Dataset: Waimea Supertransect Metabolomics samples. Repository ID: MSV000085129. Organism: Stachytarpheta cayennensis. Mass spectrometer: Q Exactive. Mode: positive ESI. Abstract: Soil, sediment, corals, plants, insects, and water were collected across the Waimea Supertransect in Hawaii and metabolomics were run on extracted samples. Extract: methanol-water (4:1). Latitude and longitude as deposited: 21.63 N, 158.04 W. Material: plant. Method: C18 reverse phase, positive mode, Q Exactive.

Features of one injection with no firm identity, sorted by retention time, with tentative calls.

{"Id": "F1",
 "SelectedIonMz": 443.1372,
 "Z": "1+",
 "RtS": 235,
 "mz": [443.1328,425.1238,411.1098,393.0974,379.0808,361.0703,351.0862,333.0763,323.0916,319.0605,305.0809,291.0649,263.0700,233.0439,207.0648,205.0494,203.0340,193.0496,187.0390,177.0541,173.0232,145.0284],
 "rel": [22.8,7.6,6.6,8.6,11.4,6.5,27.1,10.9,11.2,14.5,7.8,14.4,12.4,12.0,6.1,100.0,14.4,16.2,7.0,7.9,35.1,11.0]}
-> Reads as metal adduct ion.

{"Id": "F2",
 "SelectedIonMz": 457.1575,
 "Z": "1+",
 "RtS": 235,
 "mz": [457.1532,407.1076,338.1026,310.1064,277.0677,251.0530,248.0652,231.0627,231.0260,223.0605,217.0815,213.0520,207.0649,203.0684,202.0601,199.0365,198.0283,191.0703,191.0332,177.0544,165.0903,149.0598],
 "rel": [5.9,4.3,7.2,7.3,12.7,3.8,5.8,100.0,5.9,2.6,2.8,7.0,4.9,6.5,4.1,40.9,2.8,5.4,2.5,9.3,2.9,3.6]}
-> Unassigned.

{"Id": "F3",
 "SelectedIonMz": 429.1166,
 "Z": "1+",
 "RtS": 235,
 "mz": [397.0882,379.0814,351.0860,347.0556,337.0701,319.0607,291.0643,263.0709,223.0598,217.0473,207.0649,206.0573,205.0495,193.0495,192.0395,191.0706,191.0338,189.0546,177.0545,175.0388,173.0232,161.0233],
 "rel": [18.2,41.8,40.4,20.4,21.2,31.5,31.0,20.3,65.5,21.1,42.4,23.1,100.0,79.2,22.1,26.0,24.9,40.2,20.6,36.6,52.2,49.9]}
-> Reads as metal adduct ion.

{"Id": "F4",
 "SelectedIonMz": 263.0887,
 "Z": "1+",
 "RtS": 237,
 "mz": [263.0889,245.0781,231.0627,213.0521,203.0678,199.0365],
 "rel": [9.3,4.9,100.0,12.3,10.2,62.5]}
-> Precursor loses CH4O to 231.0627, C2H4O2 to 203.0678. Ion formula probably C12H16NaO5+. May be an in-source fragment.

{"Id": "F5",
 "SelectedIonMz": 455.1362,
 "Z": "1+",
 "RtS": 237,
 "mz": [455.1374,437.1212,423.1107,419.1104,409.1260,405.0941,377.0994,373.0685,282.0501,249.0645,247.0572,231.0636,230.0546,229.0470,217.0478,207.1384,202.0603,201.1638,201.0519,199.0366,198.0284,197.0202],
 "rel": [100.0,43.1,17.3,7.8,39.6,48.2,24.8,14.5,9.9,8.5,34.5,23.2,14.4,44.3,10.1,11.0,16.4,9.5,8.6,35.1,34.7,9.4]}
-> Precursor loses CH4O to 423.1107.

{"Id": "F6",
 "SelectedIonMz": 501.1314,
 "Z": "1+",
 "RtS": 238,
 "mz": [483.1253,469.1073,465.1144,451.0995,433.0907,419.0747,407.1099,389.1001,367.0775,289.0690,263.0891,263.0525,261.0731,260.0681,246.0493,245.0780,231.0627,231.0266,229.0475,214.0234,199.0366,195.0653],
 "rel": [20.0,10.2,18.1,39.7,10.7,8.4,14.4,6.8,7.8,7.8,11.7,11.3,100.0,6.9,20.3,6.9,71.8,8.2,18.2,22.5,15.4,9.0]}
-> Precursor loses CH4O to 469.1073.

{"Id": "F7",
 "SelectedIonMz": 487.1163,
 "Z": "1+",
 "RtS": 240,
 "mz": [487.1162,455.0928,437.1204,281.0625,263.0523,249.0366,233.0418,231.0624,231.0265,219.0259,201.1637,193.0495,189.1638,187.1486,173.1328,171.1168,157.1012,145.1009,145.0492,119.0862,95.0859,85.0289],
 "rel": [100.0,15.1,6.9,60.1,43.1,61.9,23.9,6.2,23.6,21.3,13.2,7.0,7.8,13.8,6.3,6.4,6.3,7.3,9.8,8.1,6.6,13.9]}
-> Low-mass fragments fit 171.1168 C13H15+, 157.1012 C12H13+, 119.0862 C9H11+, 95.0859 C7H11+, 85.0289 C4H5O2+. Ranked ion formulas (unconfirmed): C17H24N2NaO13+ 0.13.

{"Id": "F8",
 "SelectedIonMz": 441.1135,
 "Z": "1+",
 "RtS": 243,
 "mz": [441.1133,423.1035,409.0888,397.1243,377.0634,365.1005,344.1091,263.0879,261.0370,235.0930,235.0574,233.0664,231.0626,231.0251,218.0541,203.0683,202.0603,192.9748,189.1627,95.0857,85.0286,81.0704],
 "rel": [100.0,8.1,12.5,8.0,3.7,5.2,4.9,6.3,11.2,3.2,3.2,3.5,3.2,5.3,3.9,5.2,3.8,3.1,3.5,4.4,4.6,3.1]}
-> Precursor loses H2O to 423.1035, CH4O to 409.0888, CO2 to 397.1243. Low-mass fragments fit 95.0857 C7H11+, 85.0286 C4H5O2+, 81.0704 C6H9+.

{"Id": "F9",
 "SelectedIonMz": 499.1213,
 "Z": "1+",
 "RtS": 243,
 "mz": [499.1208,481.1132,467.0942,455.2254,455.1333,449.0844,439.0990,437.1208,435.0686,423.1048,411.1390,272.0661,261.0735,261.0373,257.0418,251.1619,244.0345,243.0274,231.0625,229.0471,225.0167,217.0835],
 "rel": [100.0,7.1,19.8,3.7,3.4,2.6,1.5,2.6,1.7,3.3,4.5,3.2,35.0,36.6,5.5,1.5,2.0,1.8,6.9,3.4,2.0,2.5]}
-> Precursor loses H2O to 481.1132. Ion formula probably C23H24NaO11+.

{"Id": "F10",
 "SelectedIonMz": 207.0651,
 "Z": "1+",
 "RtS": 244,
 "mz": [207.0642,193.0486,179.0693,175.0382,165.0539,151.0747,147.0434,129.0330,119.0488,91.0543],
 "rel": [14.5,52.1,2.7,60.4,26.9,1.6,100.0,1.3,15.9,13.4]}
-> Precursor loses CH4O to 175.0382, C2H2O to 165.0539, C2H4O2 to 147.0434. Ion formula probably C11H11O4+. A better scan would help confirm this.

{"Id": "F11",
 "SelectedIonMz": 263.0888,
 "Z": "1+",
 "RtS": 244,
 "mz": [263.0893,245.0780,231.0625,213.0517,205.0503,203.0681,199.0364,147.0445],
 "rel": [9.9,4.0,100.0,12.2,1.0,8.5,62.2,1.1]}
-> Precursor loses CH4O to 231.0625.

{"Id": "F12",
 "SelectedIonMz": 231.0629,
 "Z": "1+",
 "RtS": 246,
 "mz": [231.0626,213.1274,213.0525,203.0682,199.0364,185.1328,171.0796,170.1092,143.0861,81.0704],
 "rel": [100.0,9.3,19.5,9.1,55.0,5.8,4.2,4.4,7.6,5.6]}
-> Precursor loses H2O to 213.0525, CO to 203.0682, CH4O to 199.0364. Fragment formulas: 213.0525 C11H10NaO3+, 203.0682 C10H12NaO3+, 199.0364 C10H8NaO3+, 81.0704 C6H9+. Ion formula probably C11H12NaO4+.

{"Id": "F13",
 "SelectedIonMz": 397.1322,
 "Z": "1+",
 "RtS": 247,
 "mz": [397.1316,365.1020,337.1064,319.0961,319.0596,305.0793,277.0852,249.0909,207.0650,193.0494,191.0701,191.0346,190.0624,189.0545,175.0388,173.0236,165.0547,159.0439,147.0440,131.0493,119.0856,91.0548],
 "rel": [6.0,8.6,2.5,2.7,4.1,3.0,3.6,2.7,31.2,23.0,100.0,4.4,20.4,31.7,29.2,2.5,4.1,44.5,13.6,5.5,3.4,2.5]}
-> Ranked ion formulas (unconfirmed): C13H26NaO12+ 0.10.

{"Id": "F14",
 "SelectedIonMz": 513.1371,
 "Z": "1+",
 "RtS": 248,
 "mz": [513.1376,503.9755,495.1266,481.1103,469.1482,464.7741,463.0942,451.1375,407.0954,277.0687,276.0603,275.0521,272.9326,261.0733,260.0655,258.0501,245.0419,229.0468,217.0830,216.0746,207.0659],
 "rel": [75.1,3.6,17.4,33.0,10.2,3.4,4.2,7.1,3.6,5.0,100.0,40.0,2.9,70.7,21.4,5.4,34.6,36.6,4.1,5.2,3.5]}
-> Precursor loses CO2 to 469.1482. Assigned ions: 481.1103 C23H22NaO10+, 261.0733 C12H14NaO5+, 245.0419 C11H10NaO5+, 229.0468 C11H10NaO4+. Ion C24H26NaO11+, likely [M+Na]+ of C24H26O11; structure open.

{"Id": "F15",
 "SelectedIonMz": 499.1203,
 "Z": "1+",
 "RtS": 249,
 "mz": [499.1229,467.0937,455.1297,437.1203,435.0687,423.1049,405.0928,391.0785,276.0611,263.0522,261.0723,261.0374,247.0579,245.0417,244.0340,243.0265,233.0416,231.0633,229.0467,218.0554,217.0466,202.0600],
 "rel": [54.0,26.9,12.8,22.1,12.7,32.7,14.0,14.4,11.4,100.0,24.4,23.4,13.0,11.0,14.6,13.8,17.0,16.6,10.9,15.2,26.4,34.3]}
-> Ion formula probably C23H24NaO11+. A better scan would help confirm this.

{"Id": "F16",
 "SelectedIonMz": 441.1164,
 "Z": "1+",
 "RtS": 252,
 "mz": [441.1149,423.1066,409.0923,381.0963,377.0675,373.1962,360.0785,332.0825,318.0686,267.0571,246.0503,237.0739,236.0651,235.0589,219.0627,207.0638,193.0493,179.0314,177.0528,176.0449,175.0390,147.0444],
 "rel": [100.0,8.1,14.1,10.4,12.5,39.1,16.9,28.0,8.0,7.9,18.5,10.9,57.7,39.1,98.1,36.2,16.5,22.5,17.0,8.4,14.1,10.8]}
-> Precursor loses CH4O to 409.0923, C2H4O2 to 381.0963.

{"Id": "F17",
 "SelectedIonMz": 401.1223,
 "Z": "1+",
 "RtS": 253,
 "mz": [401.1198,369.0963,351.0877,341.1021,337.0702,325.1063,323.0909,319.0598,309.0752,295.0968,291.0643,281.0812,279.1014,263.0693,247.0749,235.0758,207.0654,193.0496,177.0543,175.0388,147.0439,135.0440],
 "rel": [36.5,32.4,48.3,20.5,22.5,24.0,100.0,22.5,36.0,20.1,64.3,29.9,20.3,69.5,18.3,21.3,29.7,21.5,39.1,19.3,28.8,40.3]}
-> Probably not a sample metabolite as such: calcium adduct ion, CaC15H25N2O8+.

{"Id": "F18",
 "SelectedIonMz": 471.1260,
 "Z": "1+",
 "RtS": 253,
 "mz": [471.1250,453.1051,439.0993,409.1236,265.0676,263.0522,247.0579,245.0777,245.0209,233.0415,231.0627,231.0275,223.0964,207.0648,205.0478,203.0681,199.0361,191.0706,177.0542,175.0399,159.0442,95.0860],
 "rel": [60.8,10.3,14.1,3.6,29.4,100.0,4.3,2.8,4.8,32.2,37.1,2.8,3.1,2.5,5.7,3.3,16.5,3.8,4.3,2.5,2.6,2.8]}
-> Ion formula probably C22H24NaO10+. Another ion of the same compound would help confirm this.

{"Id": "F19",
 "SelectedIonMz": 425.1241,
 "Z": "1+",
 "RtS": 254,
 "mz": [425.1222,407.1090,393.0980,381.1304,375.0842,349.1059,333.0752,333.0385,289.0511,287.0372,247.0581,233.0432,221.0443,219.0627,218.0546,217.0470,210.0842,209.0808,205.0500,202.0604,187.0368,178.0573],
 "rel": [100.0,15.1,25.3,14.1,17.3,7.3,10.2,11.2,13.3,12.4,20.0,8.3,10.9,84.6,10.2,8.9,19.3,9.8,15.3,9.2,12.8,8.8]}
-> Precursor loses CH4O to 393.0980. Ion formula probably C23H21O8+. A better scan would help confirm this.

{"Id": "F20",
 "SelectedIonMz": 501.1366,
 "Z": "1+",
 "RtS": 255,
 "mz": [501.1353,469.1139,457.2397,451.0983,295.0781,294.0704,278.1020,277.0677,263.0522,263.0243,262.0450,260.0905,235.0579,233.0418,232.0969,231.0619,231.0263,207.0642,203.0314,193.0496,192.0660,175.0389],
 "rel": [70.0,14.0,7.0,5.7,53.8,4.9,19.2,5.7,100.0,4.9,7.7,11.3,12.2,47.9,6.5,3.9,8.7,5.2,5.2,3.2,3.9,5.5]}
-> Assigned ions: 263.0522 C11H12NaO6+, 235.0579 C10H12NaO5+, 233.0418 C10H10NaO5+, 231.0263 C10H8NaO5+. Ion C23H26NaO11+, likely [M+Na]+ of C23H26O11; structure open.

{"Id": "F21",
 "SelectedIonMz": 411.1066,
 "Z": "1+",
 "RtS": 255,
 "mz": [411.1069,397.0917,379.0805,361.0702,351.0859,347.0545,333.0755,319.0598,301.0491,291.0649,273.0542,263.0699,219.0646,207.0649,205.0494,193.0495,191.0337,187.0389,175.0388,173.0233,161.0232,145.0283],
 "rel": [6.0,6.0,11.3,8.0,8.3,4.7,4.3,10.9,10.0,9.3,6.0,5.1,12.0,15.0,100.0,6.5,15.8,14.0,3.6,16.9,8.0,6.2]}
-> Precursor loses CH4O to 379.0805. Main product ions: 319.0598 C19H11O5+, 291.0649 C18H11O4+, 207.0649 C11H11O4+, 205.0494 C11H9O4+, 191.0337 C10H7O4+, 187.0389 C11H7O3+. Ion formula probably C22H19O8+.

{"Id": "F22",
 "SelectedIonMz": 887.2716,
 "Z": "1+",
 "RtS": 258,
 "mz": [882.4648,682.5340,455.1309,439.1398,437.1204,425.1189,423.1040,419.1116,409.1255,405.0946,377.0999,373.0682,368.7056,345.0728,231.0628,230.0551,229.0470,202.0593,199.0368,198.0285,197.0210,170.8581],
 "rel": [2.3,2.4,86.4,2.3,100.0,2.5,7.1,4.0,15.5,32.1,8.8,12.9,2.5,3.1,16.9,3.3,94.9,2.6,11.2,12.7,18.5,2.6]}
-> Ion formula probably C44H48NaO18+.
